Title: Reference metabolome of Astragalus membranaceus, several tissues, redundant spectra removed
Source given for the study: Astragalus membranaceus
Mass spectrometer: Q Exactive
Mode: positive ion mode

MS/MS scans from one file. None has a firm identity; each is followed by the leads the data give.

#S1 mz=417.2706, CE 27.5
strong (>30%): 417.2709 [C19H37N4O6+ (precursor)] 284.1969 [C14H26N3O3+] 385.2447 [C18H33N4O5+ (loss of CH4O)]
medium (5-30%): 96.0562 [C4H6N3+] 234.1603 116.0821 [C4H10N3O+] 74.0609 [C3H8NO+] 316.2234 [C15H30N3O4+] 138.1277 [C9H16N+] 206.1655 [C12H20N3+]
weak (<5%): 128.0822 [C5H10N3O+] 56.0504 [C3H6N+] 72.0452 [C3H6NO+] 266.1873 [C14H24N3O2+]
Interpretation: Ion C19H37N4O6+, likely [M+H]+ of C19H36N4O6; structure open.

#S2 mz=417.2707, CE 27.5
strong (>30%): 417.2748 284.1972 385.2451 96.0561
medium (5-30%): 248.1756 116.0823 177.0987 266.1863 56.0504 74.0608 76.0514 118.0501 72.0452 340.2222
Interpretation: Candidate ion formulas, none certain: C19H37N4O6+, score 0.30. Precursor loses CH4O to 385.2451. Small ions: 118.0501 C4H8NO3+, 116.0823 C4H10N3O+, 96.0561 C4H6N3+.

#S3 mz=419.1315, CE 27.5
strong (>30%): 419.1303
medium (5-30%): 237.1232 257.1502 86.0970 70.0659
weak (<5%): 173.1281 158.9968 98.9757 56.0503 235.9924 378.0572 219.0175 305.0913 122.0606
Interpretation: Small ions: 122.0606 C7H8NO+, 86.0970 C5H12N+.

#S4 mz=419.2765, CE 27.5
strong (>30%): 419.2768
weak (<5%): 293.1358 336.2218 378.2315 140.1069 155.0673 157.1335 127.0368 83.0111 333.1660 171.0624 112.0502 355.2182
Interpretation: Small ions: 157.1335 C8H17N2O+, 140.1069 C8H14NO+, 112.0502 C4H6N3O+.

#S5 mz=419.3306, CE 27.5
strong (>30%): 419.3307 [C30H43O+ (precursor)]
medium (5-30%): 95.0861 [C7H11+] 401.3194 109.1017 [C8H13+] 119.0858 [C9H11+] 145.1015 [C11H13+] 147.1170 [C11H15+] 159.1172 [C12H15+] 107.0860 [C8H11+] 121.1016 [C9H13+] 157.1010 [C12H13+] 81.0707 [C6H9+] 173.1325 [C13H17+] 171.1169 [C13H15+]
Interpretation: Ion formula probably C30H43O+.

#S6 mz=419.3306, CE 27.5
strong (>30%): 419.3307 [C30H43O+ (precursor)] 169.0258 113.0002
medium (5-30%): 95.0863 [C7H11+] 109.1016 [C8H13+] 401.3189 119.0858 [C9H11+] 145.1015 [C11H13+] 107.0859 [C8H11+] 121.1014 [C9H13+] 93.0704 [C7H9+] 81.0706 [C6H9+] 157.1017 [C12H13+] 173.1320 [C13H17+]
Interpretation: Ion formula probably C30H43O+.

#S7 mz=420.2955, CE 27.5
strong (>30%): 71.0863 [C5H11+] 351.2531 99.0809 [C6H11O+] 67.0551 [C5H7+] 81.0707 [C6H9+] 109.1015 [C8H13+] 173.1174 [C9H17O3+] 95.0861 [C7H11+] 93.0705 [C7H9+] 229.1438 [C12H21O4+] 69.0706 [C5H9+] 107.0863 [C8H11+] 55.0551 [C4H7+] 105.0703 [C8H9+]
Interpretation: Ion formula probably C21H42NO7+.

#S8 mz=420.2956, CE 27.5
strong (>30%): 269.1746 81.0706 [C6H9+] 349.2371 [C21H33O4+ (loss of H9NO3)] 193.0498 [C10H9O4+] 336.1228 367.2476 [C21H35O5+ (loss of 2 H2O + NH3)] 67.0551 [C5H7+] 93.0704 [C7H9+] 275.2001 [C18H27O2+] 149.0234 [C8H5O3+] 229.1429 [C12H21O4+] 109.1018 [C8H13+] 133.1013 [C10H13+]
medium (5-30%): 107.0860 [C8H11+]
Interpretation: Ion C21H42NO7+, likely [M+NH4]+ of C21H38O7; structure open.
